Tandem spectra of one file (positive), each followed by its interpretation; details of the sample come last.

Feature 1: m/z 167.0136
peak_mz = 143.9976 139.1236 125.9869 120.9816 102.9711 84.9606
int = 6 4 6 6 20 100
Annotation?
Reads as inorganic or metal-containing ion. Confidence 0.80. Eluted at 434 s.

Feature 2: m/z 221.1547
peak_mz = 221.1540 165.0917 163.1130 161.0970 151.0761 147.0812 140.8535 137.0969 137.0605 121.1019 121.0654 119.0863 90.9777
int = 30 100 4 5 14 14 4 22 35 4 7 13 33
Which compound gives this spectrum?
Tentatively 2,6-Di-tert-butyl-1,4-benzoquinone, CC(C)(C)C1=CC(=O)C=C(C(C)(C)C)C1=O (C14H20O2, [M+H]+). Confidence 0.63. Eluted at 431 s.
Fragment ions: 221.1540: C14H21O2+ precursor | 165.0917: C10H13O2+ | 163.1130: C11H15O+ | 161.0970: C11H13O+ | 151.0761: C9H11O2+ | 147.0812: C10H11O+ | 137.0969: C9H13O+ | 137.0605: C8H9O2+ | 121.0654: C8H9O+ | 119.0863: C9H11+
Candidates for C14H20O2 [M+H]+, with the chance of each: 2,6-Di-tert-butyl-1,4-benzoquinone, CC(C)(C)C1=CC(=O)C=C(C(C)(C)C)C1=O, p=0.63 | CC(C)(C)C1=CC(=O)C(C(C)(C)C)=CC1=O, p=0.07 | 2,2,5,7,8-Pentamethyl-6-chromanol, Cc1c(C)c2c(c(C)c1O)CCC(C)(C)O2, p=0.06 | 2,6-di(butan-2-yl)cyclohexa-2,5-diene-1,4-dione, CCC(C)C1=CC(=O)C=C(C(C)CC)C1=O, p=0.04 | something else, p=0.20

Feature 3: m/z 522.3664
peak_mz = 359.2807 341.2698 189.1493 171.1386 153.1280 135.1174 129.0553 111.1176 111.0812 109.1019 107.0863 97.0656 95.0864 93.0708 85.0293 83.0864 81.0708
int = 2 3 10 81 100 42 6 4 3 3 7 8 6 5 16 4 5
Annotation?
Ion C26H52NO9+, likely [M+NH4]+ of C26H48O9; structure open. Likely class: Fatty Acyls. Confidence 1.00. Eluted at 447 s.
Fragment ions: 189.1493: C10H21O3+ | 171.1386: C10H19O2+ | 153.1280: C10H17O+ | 135.1174: C10H15+ | 129.0553: C6H9O3+ | 107.0863: C8H11+ | 97.0656: C6H9O+ | 95.0864: C7H11+ | 93.0708: C7H9+ | 85.0293: C4H5O2+ | 81.0708: C6H9+
Candidates for C26H48O9 [M+NH4]+, with the chance of each: Rha-C10-C10, CCCCCCCC(CC(=O)O)OC(=O)CC(CCCCCCC)OC1OC(C)C(O)C(O)C1O, p=0.30 | something else, p=0.70

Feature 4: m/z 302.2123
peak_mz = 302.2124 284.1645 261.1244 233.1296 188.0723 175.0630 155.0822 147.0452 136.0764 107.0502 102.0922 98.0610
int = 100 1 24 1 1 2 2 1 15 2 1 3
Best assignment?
By mass alone: 136.0764 C8H10NO+, 107.0502 C7H7O+, 98.0610 C5H8NO+. Eluted at 453 s.

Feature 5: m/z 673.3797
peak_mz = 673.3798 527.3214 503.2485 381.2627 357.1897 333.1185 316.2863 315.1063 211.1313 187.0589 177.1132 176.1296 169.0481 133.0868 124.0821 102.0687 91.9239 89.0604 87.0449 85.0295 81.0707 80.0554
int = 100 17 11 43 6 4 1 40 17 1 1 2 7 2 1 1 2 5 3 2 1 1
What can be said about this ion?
Tentatively Rha-Rha-C10-C10, CCCCCCCC(CC(=O)O)OC(=O)CC(CCCCCCC)OC1OC(C)C(O)C(O)C1OC1OC(C)C(O)C(O)C1O or a related isomer (C32H58O13, [M+Na]+). Likely class: Fatty Acyls. Confidence 0.64. Eluted at 434 s.
Fragment ions: 673.3798: C32H58NaO13+ precursor | 527.3214: C26H48NaO9+ | 503.2485: C22H40NaO11+ | 381.2627: C20H38NaO5+ | 357.1897: C16H30NaO7+ | 333.1185: C12H22NaO9+ | 315.1063: C12H20NaO8+ | 211.1313: C10H20NaO3+ | 169.0481: C6H10NaO4+ | 133.0868: C6H13O3+ | 89.0604: C4H9O2+ | 87.0449: C4H7O2+ | 85.0295: C4H5O2+
Candidates for C32H58O13 [M+Na]+, with the chance of each: Rha-Rha-C10-C10, CCCCCCCC(CC(=O)O)OC(=O)CC(CCCCCCC)OC1OC(C)C(O)C(O)C1OC1OC(C)C(O)C(O)C1O, p=0.64 | CCCCCCCC(CC(=O)O)OC(=O)CC(CCCCCCC)OC1OC(C)C(O)C(OC2OC(C)C(O)C(O)C2O)C1O, p=0.06 | CCCCCCCC(CC(=O)O)OC(=O)CC(CCCCCCC)OC1(OC2OC(C)C(O)C(O)C2O)COC(C)C(O)C1O, p=0.05 | CCCCCC(C)C(CC(=O)O)OC(=O)CC(OC1OC(C)C(O)C(O)C1OC1OC(C)C(O)C(O)C1O)C(C)CCCCC, p=0.04 | something else, p=0.21

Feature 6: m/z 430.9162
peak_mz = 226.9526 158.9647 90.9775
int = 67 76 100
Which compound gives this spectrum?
Reads as salt cluster ion (C6H6O12Na7+). Confidence 0.84. Eluted at 452 s.

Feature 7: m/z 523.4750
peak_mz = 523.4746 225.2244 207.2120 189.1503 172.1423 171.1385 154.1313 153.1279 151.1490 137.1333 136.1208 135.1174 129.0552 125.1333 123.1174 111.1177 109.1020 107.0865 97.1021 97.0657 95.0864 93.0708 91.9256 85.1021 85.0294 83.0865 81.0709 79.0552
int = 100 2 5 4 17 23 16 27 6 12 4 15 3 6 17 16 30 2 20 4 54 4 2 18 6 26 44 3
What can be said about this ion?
Tentative composition C33H63O4+. Confidence 0.66. Eluted at 453 s.
Fragment ions: 523.4746: C33H63O4+ precursor | 207.2120: C15H27+ | 189.1503: C10H21O3+ | 171.1385: C10H19O2+ | 153.1279: C10H17O+ | 151.1490: C11H19+ | 137.1333: C10H17+ | 135.1174: C10H15+ | 129.0552: C6H9O3+ | 125.1333: C9H17+ | 123.1174: C9H15+ | 111.1177: C8H15+ | 109.1020: C8H13+ | 107.0865: C8H11+ | 97.1021: C7H13+ | 97.0657: C6H9O+ | 95.0864: C7H11+ | 93.0708: C7H9+ | 85.1021: C6H13+ | 85.0294: C4H5O2+ | 83.0865: C6H11+ | 81.0709: C6H9+ | 79.0552: C6H7+

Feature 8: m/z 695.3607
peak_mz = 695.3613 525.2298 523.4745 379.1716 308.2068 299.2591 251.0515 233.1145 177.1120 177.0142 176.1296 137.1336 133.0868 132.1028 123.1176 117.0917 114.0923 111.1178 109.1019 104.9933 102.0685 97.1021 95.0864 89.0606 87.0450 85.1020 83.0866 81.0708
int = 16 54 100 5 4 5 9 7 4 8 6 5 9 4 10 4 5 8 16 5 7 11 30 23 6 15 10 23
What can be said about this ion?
By mass alone: 137.1336 C10H17+, 133.0868 C6H13O3+, 123.1176 C9H15+, 114.0923 C6H12NO+, 111.1178 C8H15+, 109.1019 C8H13+, 97.1021 C7H13+, 95.0864 C7H11+, 89.0606 C4H9O2+, 87.0450 C4H7O2+, 85.1020 C6H13+, 83.0866 C6H11+, 81.0708 C6H9+. Eluted at 434 s.

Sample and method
Mass spectrometer: Q Exactive
Run type: blank
Title: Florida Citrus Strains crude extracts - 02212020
Tags: citrus
